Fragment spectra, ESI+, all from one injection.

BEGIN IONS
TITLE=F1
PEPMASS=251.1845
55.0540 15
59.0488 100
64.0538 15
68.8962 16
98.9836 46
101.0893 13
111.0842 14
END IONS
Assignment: Best ion formula, uncertain: C12H27O5+. Retention time: 620 s. Collision energy 35.
Fragment ions: 59.0488 = C3H7O+ loss of C9H20O4; 55.0540 = C4H7+ loss of C8H20O5
Possible structures for C12H26O5 [M+H]+ (probability): 20% Tetrapropylene glycol, CC(O)COC(C)COC(C)COC(C)CO; 5% CC(O)COC(C)COCC(C)OCC(C)O; 75% something else

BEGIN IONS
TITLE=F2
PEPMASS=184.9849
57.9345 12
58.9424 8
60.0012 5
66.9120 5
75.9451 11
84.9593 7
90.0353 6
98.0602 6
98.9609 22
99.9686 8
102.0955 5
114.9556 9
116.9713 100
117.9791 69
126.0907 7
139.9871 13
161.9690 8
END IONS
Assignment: Reads as inorganic or metal-containing ion. Retention time: 621 s. Collision energy 35.

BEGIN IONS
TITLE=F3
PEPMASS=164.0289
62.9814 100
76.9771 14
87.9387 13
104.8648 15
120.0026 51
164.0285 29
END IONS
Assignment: Reads as inorganic or metal-containing ion. A better scan would help confirm this. Retention time: 621 s. Collision energy 35.

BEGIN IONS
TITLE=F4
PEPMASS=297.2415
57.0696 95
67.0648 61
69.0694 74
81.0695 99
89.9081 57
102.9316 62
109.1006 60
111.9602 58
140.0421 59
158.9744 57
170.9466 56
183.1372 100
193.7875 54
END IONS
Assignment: Composition C18H33O3+; not identified further. Much of the strong signal is not assigned to this ion. Retention time: 621 s. Collision energy 35.

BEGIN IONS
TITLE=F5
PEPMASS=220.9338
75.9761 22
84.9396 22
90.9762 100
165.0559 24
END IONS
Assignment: Reads as inorganic or metal-containing ion. Retention time: 621 s. Collision energy 35.

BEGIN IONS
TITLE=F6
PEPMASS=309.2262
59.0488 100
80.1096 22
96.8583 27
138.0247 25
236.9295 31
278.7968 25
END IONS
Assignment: Best ion formula, uncertain: C15H33O6+. A better scan would help confirm this. Much of the strong signal is not assigned to this ion. Retention time: 622 s. Collision energy 35.

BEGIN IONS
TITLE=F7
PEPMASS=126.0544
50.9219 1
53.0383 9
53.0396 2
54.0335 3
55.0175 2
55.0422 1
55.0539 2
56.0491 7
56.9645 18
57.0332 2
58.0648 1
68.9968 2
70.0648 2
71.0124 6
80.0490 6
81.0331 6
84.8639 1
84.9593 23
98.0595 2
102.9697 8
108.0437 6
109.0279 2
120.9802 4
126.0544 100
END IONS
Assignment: Likely formula C6H7NO2 ([M+H]+, ion C6H8NO2+). Retention time: 622 s. Collision energy 35.

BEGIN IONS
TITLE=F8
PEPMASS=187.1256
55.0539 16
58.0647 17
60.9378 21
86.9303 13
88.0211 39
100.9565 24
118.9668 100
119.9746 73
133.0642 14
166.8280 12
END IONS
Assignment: Composition C9H19N2S+; not identified further. A better scan would help confirm this. Much of the strong signal is not assigned to this ion. The spectrum may be mixed. Retention time: 622 s. Collision energy 35.

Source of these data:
Organism or sample type: Homo sapiens
Instrument: Obitrap ID-X Tribrid
Study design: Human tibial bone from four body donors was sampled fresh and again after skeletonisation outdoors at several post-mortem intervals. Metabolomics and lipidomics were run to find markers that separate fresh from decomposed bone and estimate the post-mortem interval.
Time: 872 days post-mortem
Decomposition stage: Skeletonised
Material: tibial bone
Clinical group: deceased body donor
Method: HILIC, positive ESI, metabolomics
Title: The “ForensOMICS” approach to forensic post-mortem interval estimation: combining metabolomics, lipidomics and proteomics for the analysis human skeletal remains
